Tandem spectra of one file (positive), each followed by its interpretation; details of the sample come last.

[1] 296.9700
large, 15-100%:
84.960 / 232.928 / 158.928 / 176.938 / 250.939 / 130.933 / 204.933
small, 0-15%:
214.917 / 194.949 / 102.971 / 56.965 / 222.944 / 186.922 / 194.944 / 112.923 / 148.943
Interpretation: Likely inorganic or metal-containing ion. Confidence 0.80. Retention time: 1.9 min.

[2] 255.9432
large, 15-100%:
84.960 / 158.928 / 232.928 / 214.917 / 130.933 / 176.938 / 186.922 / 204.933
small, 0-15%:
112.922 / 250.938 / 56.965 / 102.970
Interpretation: Likely inorganic or metal-containing ion. Confidence 0.80. Retention time: 1.8 min.

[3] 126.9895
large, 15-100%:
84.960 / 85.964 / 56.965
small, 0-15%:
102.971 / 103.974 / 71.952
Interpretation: Likely inorganic or metal-containing ion. Confidence 0.80. Retention time: 1.9 min.

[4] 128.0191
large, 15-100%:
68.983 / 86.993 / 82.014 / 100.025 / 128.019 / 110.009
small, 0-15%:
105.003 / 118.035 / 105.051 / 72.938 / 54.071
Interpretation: Probably not a sample metabolite as such: magnesium adduct ion, MgC3H6NO3+. Confidence 0.69. Retention time: 1.8 min.

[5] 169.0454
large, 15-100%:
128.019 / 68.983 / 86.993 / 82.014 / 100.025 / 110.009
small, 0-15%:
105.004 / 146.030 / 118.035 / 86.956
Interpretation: Probably not a sample metabolite as such: magnesium adduct ion, MgC5H9N2O3+. Confidence 0.87. Retention time: 2.0 min.

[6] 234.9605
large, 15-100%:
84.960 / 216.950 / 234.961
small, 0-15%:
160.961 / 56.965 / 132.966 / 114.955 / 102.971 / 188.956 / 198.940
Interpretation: Likely inorganic or metal-containing ion. Confidence 0.80. Retention time: 1.8 min.

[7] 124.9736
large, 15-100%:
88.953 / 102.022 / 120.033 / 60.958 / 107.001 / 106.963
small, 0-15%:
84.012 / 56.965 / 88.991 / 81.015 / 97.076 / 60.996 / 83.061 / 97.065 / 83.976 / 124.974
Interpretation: Neutral losses: H2O to 106.963, 2 H2O to 88.953, CH2O2 + H2O to 60.958. No formula scored well. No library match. Retention time: 1.9 min.

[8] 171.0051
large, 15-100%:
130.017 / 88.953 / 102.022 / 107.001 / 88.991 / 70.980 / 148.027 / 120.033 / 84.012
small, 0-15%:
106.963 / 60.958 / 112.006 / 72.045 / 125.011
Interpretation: Probably not a sample metabolite as such: calcium adduct ion, CaC2H8N2O3Na+. Confidence 0.55. Retention time: 2.0 min.

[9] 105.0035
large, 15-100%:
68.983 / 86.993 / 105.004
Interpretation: Probably not a sample metabolite as such: magnesium adduct ion, MgCH5O4+. Confidence 0.92. Retention time: 1.9 min.

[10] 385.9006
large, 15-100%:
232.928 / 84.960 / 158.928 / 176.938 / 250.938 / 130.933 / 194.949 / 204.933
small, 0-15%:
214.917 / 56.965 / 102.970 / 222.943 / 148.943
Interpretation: Likely inorganic or metal-containing ion. Confidence 0.80. Retention time: 1.9 min.

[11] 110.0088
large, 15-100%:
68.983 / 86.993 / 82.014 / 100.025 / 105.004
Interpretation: Probably not a sample metabolite as such: magnesium adduct ion, MgC3H4NO2+. Confidence 0.97. Retention time: 1.9 min.

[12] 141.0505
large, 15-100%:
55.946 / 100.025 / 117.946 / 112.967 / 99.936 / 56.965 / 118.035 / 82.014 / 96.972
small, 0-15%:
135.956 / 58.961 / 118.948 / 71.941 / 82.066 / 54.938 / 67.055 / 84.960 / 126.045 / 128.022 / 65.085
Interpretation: Small ions: 82.066 C5H8N+, 67.055 C5H7+. No formula scored well. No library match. Retention time: 1.9 min.

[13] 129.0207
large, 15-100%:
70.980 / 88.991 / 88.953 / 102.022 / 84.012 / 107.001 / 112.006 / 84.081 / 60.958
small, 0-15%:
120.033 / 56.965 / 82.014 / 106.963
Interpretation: Probably not a sample metabolite as such: calcium adduct ion, CaC2H7N3O+. Confidence 0.54. Retention time: 1.9 min.

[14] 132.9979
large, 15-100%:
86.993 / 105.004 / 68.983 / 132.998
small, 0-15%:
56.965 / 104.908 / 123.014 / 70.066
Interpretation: Probably not a sample metabolite as such: magnesium adduct ion, MgC2H5O5+. Confidence 0.97. Retention time: 1.9 min.

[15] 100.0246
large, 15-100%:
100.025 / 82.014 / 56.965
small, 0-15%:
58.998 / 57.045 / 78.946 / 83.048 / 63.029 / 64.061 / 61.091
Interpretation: Probably not a sample metabolite as such: magnesium adduct ion, MgC2H6NO2+. A better scan would help confirm this. Confidence 0.73. Retention time: 1.9 min.

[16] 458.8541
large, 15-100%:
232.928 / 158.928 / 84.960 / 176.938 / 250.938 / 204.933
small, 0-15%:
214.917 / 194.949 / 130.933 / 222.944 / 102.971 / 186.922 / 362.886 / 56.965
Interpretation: Likely inorganic or metal-containing ion. Confidence 0.80. Retention time: 1.9 min.

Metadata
Sample origin: Arabidopsis thaliana
MS platform: Q Exactive
Sample: material: leaves; method: C18 reverse phase, positive ESI, Q Exactive; time: 6 h after wounding; setting: ambient light; genotype: sulfotransferase 2a mutant; extract: methanol-water (1:1); treatment: wounding
Study: Athaliana WT mutant 0-6h positive mode
MassIVE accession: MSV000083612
